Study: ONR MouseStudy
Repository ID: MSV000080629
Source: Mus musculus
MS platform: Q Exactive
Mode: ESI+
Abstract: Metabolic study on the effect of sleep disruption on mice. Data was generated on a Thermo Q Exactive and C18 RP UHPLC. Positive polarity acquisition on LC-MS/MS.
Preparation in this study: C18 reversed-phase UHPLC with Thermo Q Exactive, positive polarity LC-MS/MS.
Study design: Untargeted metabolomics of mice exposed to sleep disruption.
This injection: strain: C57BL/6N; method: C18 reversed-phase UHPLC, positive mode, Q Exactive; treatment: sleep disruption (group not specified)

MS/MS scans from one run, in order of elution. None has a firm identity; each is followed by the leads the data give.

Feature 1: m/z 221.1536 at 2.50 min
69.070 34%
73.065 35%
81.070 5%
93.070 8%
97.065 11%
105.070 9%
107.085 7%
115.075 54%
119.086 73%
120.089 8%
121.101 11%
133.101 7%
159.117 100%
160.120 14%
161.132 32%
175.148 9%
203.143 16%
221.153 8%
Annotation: Likely formula C14H20O2 ([M+H]+, ion C14H21O2+).
Peak formulas, by exact mass: m/z 69.070 C5H9+ (C9H12O2 lost); m/z 73.065 C4H9O+ (C10H12O lost); m/z 81.070 C6H9+ (C8H12O2 lost); m/z 93.070 C7H9+ (C7H12O2 lost); m/z 97.065 C6H9O+ (C8H12O lost); m/z 105.070 C8H9+ (C6H12O2 lost); m/z 107.085 C8H11+ (C6H10O2 lost); m/z 115.075 C6H11O2+ (C8H10 lost); m/z 119.086 C9H11+ (C5H10O2 lost); m/z 159.117 C12H15+ (C2H6O2 lost); m/z 161.132 C12H17+ (C2H4O2 lost); m/z 175.148 C13H19+ (CH2O2 lost); m/z 203.143 C14H19O+ (H2O lost); m/z 221.153 precursor

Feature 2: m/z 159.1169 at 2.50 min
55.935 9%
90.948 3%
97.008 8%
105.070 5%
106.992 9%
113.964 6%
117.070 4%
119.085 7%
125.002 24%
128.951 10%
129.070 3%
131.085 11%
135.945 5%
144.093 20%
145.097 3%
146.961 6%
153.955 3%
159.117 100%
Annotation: Ion formula probably C12H15+.

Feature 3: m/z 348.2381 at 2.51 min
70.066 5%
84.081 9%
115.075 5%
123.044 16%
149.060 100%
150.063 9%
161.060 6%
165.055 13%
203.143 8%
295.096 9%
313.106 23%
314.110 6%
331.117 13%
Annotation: Small ions: 84.081 C5H10N+, 70.066 C4H8N+. Candidate ion formulas, none certain: C17H34NO6+ (72% of fragment height). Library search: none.

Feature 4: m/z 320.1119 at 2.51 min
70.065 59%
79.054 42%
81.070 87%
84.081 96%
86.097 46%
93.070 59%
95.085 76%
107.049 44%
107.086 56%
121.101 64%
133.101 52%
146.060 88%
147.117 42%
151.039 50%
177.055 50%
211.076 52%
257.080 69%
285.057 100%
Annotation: Ion formula probably C16H18NO6+.
Peak formulas, by exact mass: m/z 79.054 C6H7+; m/z 81.070 C6H9+; m/z 93.070 C7H9+; m/z 95.085 C7H11+; m/z 107.049 C7H7O+; m/z 107.086 C8H11+; m/z 147.117 C11H15+ (C5H3NO6 lost); m/z 151.039 C8H7O3+ (C8H11NO3 lost); m/z 177.055 C10H9O3+ (C6H9NO3 lost); m/z 211.076 C14H11O2+ (C2H7NO4 lost); m/z 257.080 C15H13O4+ (CH5NO2 lost)

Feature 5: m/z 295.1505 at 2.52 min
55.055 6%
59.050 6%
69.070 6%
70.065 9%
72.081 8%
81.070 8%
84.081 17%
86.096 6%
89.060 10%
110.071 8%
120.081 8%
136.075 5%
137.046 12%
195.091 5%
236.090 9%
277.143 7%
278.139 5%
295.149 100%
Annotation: Small ions: 89.060 C4H9O2+, 86.096 C5H12N+, 84.081 C5H10N+, 81.070 C6H9+, 72.081 C4H10N+, 70.065 C4H8N+, 69.070 C5H9+, 59.050 C3H7O+, 55.055 C4H7+. Commonly read as 89.060 (polyethylene glycol unit), 86.096 (leucine or isoleucine immonium), 84.081 (lysine or pipecolate immonium), though other structures fit. No confident formula. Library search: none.

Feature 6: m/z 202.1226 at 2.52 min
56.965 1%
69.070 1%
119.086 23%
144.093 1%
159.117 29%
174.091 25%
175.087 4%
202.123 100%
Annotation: Ion formula probably C13H16NO+.
Peak formulas, by exact mass: m/z 69.070 C5H9+ (C8H7NO lost); m/z 119.086 C9H11+ (C4H5NO lost); m/z 159.117 C12H15+ (HNCO lost); m/z 174.091 C11H12NO+ (C2H4 lost); m/z 202.123 precursor

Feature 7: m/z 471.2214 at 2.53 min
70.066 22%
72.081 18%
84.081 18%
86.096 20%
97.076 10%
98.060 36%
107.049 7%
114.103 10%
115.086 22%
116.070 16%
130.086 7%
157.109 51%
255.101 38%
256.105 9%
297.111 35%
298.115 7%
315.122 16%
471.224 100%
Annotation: Small ions: 116.070 C5H10NO2+, 115.086 C5H11N2O+, 97.076 C5H9N2+, 86.096 C5H12N+, 84.081 C5H10N+, 72.081 C4H10N+, 70.066 C4H8N+. Commonly read as 86.096 (leucine or isoleucine immonium), 84.081 (lysine or pipecolate immonium), 70.066 (proline immonium), though other structures fit. No confident formula. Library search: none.

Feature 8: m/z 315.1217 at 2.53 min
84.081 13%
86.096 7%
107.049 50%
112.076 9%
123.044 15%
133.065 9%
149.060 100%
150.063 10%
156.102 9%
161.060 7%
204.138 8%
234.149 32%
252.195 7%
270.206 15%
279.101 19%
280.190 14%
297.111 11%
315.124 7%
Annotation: Neutral losses: H2O to 297.111, 2 H2O to 279.101. Small ions: 86.096 C5H12N+, 84.081 C5H10N+. No confident formula. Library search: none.
